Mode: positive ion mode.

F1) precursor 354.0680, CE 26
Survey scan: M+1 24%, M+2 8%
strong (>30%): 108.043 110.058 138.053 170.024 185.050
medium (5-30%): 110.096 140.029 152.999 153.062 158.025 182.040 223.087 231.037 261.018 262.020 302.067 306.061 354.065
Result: Likely 4'-O-Demethyl pantoprazole sulfide, COc1c(CSc2nc3ccc(OC(F)F)cc3[nH]2)[nH]ccc1=O (C15H13F2N3O3S, [M+H]+). Confidence 0.83. Retention 4.6 min.
Ranked candidates for C15H13F2N3O3S [M+H]+: 4'-O-Demethyl pantoprazole sulfide, COc1c(CSc2nc3ccc(OC(F)F)cc3[nH]2)[nH]ccc1=O 0.83; something else 0.17

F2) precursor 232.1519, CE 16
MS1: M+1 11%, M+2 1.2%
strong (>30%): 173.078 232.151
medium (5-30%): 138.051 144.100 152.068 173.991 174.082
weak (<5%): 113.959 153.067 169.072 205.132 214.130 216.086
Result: Precursor loses C3H9N to 173.078. Best ion formula, uncertain: C11H22NO4+. This scan alone may not settle the call. Confidence 0.84. Retention 4.6 min.

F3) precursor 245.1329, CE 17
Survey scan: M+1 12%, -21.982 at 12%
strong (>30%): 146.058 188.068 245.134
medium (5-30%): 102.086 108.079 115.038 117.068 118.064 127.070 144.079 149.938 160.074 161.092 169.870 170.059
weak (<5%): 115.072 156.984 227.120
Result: By mass alone: 117.068 C9H9+. Formula: undetermined. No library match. Retention 4.7 min.

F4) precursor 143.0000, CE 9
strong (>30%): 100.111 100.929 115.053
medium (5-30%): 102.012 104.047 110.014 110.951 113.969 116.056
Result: Formula: undetermined. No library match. Retention 4.7 min.

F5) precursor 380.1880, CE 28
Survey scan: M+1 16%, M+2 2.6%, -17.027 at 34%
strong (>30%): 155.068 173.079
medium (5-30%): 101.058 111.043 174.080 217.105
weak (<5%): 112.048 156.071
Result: Fragments: 173.079 C8H13O4+, 155.068 C8H11O3+. [M+NH4]+ of C16H26O9; best candidate, uncertain: O=C(O)CCCCC(=O)OCCOCCOC(=O)CCCCC(=O)O. Class: Carboxylic acids and derivatives. Confidence 0.61. Retention 4.7 min.
Ranked candidates for C16H26O9 [M+NH4]+: O=C(O)CCCCC(=O)OCCOCCOC(=O)CCCCC(=O)O 0.61; something else 0.39

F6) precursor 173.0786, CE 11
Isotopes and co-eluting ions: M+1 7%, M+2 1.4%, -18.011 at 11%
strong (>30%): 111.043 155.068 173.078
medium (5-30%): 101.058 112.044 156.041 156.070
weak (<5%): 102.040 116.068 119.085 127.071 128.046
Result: Precursor loses H2O to 155.068. Best ion formula, uncertain: C8H13O4+. Possibly formed in the source. Confidence 0.59. Retention 4.7 min.

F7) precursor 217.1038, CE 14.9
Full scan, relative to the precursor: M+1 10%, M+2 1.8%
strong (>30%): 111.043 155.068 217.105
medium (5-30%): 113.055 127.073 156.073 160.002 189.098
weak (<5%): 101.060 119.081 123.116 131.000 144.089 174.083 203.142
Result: [M+H]+ of C10H16O5; best candidate, uncertain: Lactone G (AA-DEG), O=C1CCCCC(=O)OCCOCCO1. This scan alone may not settle the call. Confidence 0.56. Retention 4.7 min.
Ranked candidates for C10H16O5 [M+H]+: Lactone G (AA-DEG), O=C1CCCCC(=O)OCCOCCO1 0.56; something else 0.44

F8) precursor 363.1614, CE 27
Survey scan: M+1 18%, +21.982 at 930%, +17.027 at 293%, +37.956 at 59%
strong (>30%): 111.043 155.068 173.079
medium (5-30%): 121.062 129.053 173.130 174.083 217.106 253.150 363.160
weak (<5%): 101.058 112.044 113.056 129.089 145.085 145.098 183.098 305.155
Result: Precursor loses C6H10O4 to 217.106. [M+H]+ of C16H26O9; best candidate, uncertain: O=C(O)CCCCC(=O)OCCOCCOC(=O)CCCCC(=O)O. Class: Carboxylic acids and derivatives. Confidence 0.53. Retention 4.7 min.
Ranked candidates for C16H26O9 [M+H]+: O=C(O)CCCCC(=O)OCCOCCOC(=O)CCCCC(=O)O 0.53; something else 0.47

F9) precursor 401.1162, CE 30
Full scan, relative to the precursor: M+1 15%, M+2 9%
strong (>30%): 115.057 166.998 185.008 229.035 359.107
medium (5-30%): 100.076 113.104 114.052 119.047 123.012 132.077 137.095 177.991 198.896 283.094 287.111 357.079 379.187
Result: The ion is C16H26KO9+. Another ion of the same compound would help confirm this. Retention 4.7 min.

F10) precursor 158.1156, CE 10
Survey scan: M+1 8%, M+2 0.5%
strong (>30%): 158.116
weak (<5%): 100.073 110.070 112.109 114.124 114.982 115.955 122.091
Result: The ion is C8H16NO2+. This scan alone may not settle the call. Retention 4.8 min.

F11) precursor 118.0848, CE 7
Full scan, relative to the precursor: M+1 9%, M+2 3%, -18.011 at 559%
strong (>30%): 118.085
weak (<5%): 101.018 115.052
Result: The ion is C5H12NO2+. This scan alone may not settle the call. Retention 4.8 min.

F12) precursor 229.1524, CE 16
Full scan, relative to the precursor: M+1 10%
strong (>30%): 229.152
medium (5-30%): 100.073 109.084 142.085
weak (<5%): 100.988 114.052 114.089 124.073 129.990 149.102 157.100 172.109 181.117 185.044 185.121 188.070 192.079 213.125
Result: Main product ions: 142.085 C7H12NO2+, 124.073 C7H10NO+, 114.089 C6H12NO+. Best ion formula, uncertain: C11H21N2O3+. Confidence 0.84. Retention 4.8 min.

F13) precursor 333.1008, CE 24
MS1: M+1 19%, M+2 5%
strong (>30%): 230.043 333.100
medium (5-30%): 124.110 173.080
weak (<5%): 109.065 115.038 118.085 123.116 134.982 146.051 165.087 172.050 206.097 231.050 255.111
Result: By mass alone: 124.110 C8H14N+, 118.085 C5H12NO2+. Formula: undetermined. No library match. Retention 4.8 min.

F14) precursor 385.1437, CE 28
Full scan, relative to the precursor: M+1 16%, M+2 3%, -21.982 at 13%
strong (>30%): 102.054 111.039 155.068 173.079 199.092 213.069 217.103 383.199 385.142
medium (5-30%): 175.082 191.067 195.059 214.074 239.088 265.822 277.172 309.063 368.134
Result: Ion C16H26NaO9+, likely [M+Na]+ of C16H26O9; structure open. Class: Carboxylic acids and derivatives. This scan alone may not settle the call. Confidence 0.93. Retention 4.9 min.
Ranked candidates for C16H26O9 [M+Na]+: O=C(O)CCCCC(=O)OCCOC(=O)CCCCC(=O)OCCO (in silico) 0.17; something else 0.83

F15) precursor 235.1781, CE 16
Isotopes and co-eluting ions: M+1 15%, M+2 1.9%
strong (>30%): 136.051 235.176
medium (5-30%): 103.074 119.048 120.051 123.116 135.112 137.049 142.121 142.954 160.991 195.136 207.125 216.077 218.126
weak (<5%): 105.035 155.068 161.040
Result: By mass alone: 142.121 C8H16NO+, 123.116 C9H15+. Formula: undetermined. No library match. Retention 4.9 min.

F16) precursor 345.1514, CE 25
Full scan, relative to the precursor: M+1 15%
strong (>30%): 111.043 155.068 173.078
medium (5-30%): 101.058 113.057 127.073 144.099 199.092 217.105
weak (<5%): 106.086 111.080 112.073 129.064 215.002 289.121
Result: Best ion formula, uncertain: C16H25O8+. Confidence 0.67. Retention 4.9 min.

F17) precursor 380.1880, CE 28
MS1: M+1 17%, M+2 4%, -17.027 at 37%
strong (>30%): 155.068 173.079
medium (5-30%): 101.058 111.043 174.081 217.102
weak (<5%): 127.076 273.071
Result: [M+NH4]+ of C16H26O9; best candidate, uncertain: O=C(O)CCCCC(=O)OCCOCCOC(=O)CCCCC(=O)O. Class: Carboxylic acids and derivatives. Confidence 0.60. Retention 4.9 min.
Ranked candidates for C16H26O9 [M+NH4]+: O=C(O)CCCCC(=O)OCCOCCOC(=O)CCCCC(=O)O 0.60; something else 0.40

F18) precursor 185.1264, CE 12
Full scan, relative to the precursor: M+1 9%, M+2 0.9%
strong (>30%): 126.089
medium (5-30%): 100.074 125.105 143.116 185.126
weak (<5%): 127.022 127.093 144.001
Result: Precursor loses C2H2O to 143.116, C2H4O2 to 125.105. Main product ions: 143.116 C7H15N2O+, 126.089 C7H12NO+, 125.105 C7H13N2+, 100.074 C5H10NO+. [M+H]+ of C9H16N2O2; best candidate, uncertain: N-[3-(2-oxopyrrolidin-1-yl)propyl]acetamide, CC(=O)NCCCN1CCCC1=O. Class: Pyrrolidines. Confidence 0.69. Retention 4.9 min.
Ranked candidates for C9H16N2O2 [M+H]+: N-[3-(2-oxopyrrolidin-1-yl)propyl]acetamide, CC(=O)NCCCN1CCCC1=O 0.69; something else 0.31

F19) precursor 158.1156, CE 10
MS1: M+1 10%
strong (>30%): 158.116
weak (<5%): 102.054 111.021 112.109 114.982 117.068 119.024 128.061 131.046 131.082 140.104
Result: Precursor loses H2O to 140.104, C4H8 to 102.054. The ion is C8H16NO2+. This scan alone may not settle the call. Retention 5.0 min.

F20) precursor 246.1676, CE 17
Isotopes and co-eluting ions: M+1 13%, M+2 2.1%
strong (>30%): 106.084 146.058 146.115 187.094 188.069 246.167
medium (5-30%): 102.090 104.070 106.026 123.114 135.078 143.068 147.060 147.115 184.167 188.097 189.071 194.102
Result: Precursor loses C3H9N to 187.094. Best ion formula, uncertain: C12H24NO4+. This scan alone may not settle the call. Retention 5.0 min.

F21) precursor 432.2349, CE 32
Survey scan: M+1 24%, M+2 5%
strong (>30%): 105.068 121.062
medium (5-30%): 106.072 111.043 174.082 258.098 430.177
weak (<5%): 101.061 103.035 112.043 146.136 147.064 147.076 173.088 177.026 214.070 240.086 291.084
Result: By mass alone: 111.043 C6H7O2+, 105.068 C8H9+. Formula: undetermined. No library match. Retention 5.0 min.

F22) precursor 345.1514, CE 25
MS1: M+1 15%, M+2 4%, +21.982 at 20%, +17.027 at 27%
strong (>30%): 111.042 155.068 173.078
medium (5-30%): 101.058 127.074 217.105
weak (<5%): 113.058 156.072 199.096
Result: Main product ions: 173.078 C8H13O4+, 155.068 C8H11O3+, 111.042 C6H7O2+, 101.058 C5H9O2+. Best ion formula, uncertain: C16H25O8+. Confidence 0.67. Retention 5.1 min.

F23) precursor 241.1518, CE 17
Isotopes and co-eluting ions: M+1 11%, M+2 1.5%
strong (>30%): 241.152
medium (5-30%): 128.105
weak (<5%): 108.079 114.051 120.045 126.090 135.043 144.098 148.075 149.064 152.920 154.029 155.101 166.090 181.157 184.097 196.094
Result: Precursor loses C2H7N to 196.094. Best ion formula, uncertain: C12H21N2O3+. This scan alone may not settle the call. Retention 5.1 min.

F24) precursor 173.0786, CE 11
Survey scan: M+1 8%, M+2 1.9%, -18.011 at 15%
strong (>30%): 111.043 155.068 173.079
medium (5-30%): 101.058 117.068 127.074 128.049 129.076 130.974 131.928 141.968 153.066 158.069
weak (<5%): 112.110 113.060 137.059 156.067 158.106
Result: Precursor loses H2O to 155.068, CH2O2 to 127.074. Best ion formula, uncertain: C8H13O4+. Possibly formed in the source. Confidence 0.64. Retention 5.1 min.

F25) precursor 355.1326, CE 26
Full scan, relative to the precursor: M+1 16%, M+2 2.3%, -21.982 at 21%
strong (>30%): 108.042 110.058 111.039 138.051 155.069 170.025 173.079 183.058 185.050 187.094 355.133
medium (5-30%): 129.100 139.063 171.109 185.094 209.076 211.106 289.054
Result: Precursor loses C6H10O4 to 209.076. The ion is C15H24NaO8+. Another ion of the same compound would help confirm this. Retention 5.1 min.

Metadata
Sample origin: Homo sapiens
Mass spectrometer: Agilent 6550 QTOF
Material: follicular fluid
Method: RPLC positive mode
Sample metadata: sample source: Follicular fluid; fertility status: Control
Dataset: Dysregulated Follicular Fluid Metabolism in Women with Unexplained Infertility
